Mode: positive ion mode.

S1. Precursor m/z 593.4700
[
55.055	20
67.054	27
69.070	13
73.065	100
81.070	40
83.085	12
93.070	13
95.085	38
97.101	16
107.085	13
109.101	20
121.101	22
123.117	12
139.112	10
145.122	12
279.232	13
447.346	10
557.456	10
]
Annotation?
Fragments with one fitting formula: 145.122 C8H17O2+, 139.112 C9H15O+, 123.117 C9H15+, 121.101 C9H13+, 109.101 C8H13+, 107.085 C8H11+, 97.101 C7H13+, 95.085 C7H11+, 93.070 C7H9+, 83.085 C6H11+, 81.070 C6H9+, 73.065 C4H9O+, 69.070 C5H9+, 67.054 C5H7+, 55.055 C4H7+. Tentative formulas, best first: C36H66O4P+ (93% of fragment height). tR 5.7 min.

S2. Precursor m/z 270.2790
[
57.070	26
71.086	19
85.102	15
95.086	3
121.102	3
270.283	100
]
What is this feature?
Tentative formulas, best first: C17H36NO+ (90% of fragment height). If right, neutral C17H35NO, [M+H]+. Under C17H36NO+: fragments: 95.086 C7H11+, 85.102 C6H13+, 71.086 C5H11+, 57.070 C4H9+. tR 5.7 min.

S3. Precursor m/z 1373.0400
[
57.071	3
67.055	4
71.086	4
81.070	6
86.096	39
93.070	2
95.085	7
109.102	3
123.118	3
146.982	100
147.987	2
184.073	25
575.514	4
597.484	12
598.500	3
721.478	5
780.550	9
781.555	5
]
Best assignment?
Fragments with one fitting formula: 95.085 C7H11+, 86.096 C5H12N+, 81.070 C6H9+. tR 5.8 min.

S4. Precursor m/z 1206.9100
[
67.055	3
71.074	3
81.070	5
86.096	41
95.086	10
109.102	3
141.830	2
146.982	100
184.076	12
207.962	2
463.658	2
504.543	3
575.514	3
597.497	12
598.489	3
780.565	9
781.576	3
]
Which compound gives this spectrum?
Fragments with one fitting formula: 86.096 C5H12N+, 81.070 C6H9+. tR 5.8 min.

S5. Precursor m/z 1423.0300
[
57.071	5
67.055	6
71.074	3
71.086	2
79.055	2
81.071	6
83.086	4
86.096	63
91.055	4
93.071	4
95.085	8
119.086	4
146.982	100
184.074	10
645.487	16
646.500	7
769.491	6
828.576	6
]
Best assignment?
Fragments with one fitting formula: 95.085 C7H11+, 86.096 C5H12N+, 81.071 C6H9+, 67.055 C5H7+, 57.071 C4H9+. tR 5.8 min.

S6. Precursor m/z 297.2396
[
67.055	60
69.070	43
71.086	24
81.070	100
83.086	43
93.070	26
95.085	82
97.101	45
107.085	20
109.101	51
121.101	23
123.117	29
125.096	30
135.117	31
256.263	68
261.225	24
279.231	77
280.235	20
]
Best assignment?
Fragments with one fitting formula: 97.101 C7H13+, 95.085 C7H11+, 93.070 C7H9+, 83.086 C6H11+, 81.070 C6H9+, 71.086 C5H11+, 69.070 C5H9+, 67.055 C5H7+. Tentative formulas, best first: C16H34NaO3+ (86% of fragment height). tR 5.9 min.

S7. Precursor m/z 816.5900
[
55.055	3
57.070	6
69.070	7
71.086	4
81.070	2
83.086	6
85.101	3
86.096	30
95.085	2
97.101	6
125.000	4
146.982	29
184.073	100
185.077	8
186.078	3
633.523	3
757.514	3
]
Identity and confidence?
Best ion formula, uncertain: C46H84NNaO7P+. Estimated probability 0.57. tR 5.9 min.
Fragment ions: 57.070 C4H9+ | 69.070 C5H9+ | 71.086 C5H11+ | 83.086 C6H11+ | 86.096 C5H12N+ | 97.101 C7H13+ | 146.982 C2H5NaO4P+

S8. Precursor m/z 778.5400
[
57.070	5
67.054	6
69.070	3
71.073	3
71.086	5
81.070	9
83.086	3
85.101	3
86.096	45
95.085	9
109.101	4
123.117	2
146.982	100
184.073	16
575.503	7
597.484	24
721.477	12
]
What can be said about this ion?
A weak lead: PC 34:3, C42H78NO8P, [M+Na]+. A better scan would help confirm this. Estimated probability 0.55. tR 5.9 min.
Fragment ions: 57.070 C4H9+ | 67.054 C5H7+ | 71.086 C5H11+ | 81.070 C6H9+ | 86.096 C5H12N+ | 95.085 C7H11+ | 109.101 C8H13+ | 146.982 C2H5NaO4P+ | 721.477 C39H71NaO8P+ (C3H7N lost)

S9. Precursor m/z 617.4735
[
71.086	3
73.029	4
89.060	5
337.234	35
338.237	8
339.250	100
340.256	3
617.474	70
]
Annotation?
Best ion formula, uncertain: C36H66NaO6+. Estimated probability 0.68. tR 5.9 min.
Fragment ions: 73.029 C3H5O2+ | 337.234 C18H34NaO4+ | 339.250 C18H36NaO4+ | 617.474 C36H66NaO6+ precursor

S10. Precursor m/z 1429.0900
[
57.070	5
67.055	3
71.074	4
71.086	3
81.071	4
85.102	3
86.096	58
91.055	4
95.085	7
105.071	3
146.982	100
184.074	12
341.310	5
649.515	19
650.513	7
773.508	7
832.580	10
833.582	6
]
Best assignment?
Best ion formula, uncertain: C76H156N3O16P2+. Another ion of the same compound would help confirm this. tR 6.0 min.

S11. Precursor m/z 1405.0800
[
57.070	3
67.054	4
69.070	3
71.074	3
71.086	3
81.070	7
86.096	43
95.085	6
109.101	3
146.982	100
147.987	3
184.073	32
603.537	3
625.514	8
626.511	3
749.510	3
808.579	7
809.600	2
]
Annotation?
Fragments with one fitting formula: 95.085 C7H11+, 86.096 C5H12N+, 81.070 C6H9+. tR 6.0 min.

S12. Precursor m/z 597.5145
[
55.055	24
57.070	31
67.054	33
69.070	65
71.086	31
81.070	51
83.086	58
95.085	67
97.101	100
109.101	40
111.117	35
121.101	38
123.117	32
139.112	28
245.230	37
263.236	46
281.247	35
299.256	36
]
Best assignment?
Fragments with one fitting formula: 123.117 C9H15+, 121.101 C9H13+, 111.117 C8H15+, 109.101 C8H13+, 97.101 C7H13+, 95.085 C7H11+, 83.086 C6H11+, 81.070 C6H9+, 71.086 C5H11+, 69.070 C5H9+, 67.054 C5H7+, 57.070 C4H9+, 55.055 C4H7+. tR 6.0 min.

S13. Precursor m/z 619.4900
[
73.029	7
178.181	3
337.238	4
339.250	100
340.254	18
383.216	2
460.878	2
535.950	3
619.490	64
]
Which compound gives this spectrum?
Best ion formula, uncertain: C36H68NaO6+. Estimated probability 0.61. tR 6.1 min.
Fragment ions: 73.029 C3H5O2+ | 339.250 C18H36NaO4+ | 619.490 C36H68NaO6+ precursor

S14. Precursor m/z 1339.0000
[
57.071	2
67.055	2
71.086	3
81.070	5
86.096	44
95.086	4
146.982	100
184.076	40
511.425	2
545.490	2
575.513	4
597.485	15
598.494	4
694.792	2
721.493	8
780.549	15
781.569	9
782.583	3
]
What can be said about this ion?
Fragments with one fitting formula: 86.096 C5H12N+, 81.070 C6H9+. tR 6.1 min.

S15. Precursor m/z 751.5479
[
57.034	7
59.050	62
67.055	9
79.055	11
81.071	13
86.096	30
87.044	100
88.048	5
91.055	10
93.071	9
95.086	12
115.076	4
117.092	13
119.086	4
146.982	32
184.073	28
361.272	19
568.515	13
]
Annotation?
Fragments with one fitting formula: 95.086 C7H11+, 93.071 C7H9+, 91.055 C7H7+, 87.044 C4H7O2+, 86.096 C5H12N+, 81.071 C6H9+, 79.055 C6H7+, 67.055 C5H7+, 59.050 C3H7O+, 57.034 C3H5O+. tR 6.1 min.

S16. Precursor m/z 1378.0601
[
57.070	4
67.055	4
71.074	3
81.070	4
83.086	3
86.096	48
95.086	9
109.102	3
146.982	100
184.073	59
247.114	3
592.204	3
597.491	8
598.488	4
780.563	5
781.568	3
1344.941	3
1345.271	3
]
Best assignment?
Fragments with one fitting formula: 95.086 C7H11+, 86.096 C5H12N+. tR 6.1 min.

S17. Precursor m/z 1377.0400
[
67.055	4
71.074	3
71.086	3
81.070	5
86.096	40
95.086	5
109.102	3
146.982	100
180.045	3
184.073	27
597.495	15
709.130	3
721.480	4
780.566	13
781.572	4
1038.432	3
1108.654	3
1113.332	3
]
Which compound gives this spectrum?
Fragments with one fitting formula: 95.086 C7H11+, 86.096 C5H12N+. tR 6.1 min.

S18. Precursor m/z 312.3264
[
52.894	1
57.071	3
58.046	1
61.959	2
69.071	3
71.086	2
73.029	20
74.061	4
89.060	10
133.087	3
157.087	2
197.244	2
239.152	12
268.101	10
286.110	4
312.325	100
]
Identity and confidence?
Best ion formula, uncertain: C20H42NO+. This spectrum alone may not be enough to confirm it. tR 6.2 min.

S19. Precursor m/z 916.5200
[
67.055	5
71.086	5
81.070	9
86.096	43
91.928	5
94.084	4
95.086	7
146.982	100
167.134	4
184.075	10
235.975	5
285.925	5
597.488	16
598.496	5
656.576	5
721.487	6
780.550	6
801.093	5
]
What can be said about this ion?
Fragments with one fitting formula: 95.086 C7H11+, 86.096 C5H12N+, 81.070 C6H9+, 67.055 C5H7+. tR 6.3 min.

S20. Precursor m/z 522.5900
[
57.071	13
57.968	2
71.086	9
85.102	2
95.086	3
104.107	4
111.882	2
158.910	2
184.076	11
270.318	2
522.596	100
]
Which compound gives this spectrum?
Fragments with one fitting formula: 104.107 C5H14NO+, 95.086 C7H11+, 85.102 C6H13+, 71.086 C5H11+, 57.071 C4H9+. Possible markers: 104.107 (choline). tR 6.3 min.

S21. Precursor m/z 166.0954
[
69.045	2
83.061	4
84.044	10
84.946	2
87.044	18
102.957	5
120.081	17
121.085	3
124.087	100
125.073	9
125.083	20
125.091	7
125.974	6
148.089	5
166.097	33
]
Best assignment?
Fragments with one fitting formula: 87.044 C4H7O2+, 84.044 C4H6NO+. tR 6.3 min.

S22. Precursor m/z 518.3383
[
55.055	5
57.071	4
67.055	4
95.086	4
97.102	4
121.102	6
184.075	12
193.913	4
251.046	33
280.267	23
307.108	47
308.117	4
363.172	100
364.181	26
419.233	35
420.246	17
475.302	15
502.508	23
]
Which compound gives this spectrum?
Best ion formula, uncertain: C30H49NO4P+. Estimated probability 0.70. tR 6.3 min.
Fragment ions: 55.055 C4H7+ | 57.071 C4H9+ | 67.055 C5H7+ | 95.086 C7H11+ | 184.075 C12H10NO+ | 251.046 C12H12O4P+ | 307.108 C16H20O4P+ | 363.172 C20H28O4P+ | 364.181 C20H29O4P+• | 419.233 C24H36O4P+ (C6H13N lost)
Chance of each structure for C30H45O4P [M+NH4]+: 0.18 C=COP(=O)(Oc1ccc(C(C)(C)C)cc1C(C)(C)C)Oc1ccc(C(C)(C)C)cc1C(C)(C)C (in silico) | 0.82 not listed

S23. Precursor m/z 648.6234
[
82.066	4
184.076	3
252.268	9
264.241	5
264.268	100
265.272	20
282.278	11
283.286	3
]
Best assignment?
A weak lead: Cer 42:2;O2, C42H81NO3, [M+H]+. Estimated probability 0.61. tR 6.5 min.
Fragment ions: 252.268 C17H34N+ | 264.268 C18H34N+ | 282.278 C18H36NO+

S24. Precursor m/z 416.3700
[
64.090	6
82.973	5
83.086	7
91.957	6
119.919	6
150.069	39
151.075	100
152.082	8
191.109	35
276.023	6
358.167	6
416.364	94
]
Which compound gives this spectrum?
Fragments with one fitting formula: 152.082 C7H10N3O+, 83.086 C6H11+. tR 6.5 min.

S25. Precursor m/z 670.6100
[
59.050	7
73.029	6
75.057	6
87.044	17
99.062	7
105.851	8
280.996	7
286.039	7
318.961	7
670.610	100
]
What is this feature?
Ion formula C42H81NNaO3+; adduct and structure open. Another ion of the same compound would help confirm this. tR 6.5 min.

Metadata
Organism or sample type: Homo sapiens
MS platform: Q Exactive
Preparation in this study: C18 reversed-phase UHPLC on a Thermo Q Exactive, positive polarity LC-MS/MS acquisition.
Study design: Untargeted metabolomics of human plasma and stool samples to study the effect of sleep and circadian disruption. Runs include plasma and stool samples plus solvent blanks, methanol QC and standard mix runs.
Material: blood plasma
Method: C18 RP-UHPLC, positive mode, Q Exactive
Data set: ONR HumanStudy
